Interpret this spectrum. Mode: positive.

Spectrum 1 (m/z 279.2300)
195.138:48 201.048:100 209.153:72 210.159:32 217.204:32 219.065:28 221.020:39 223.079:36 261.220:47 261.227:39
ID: No confident match or formula. Observed at 0.9 min.
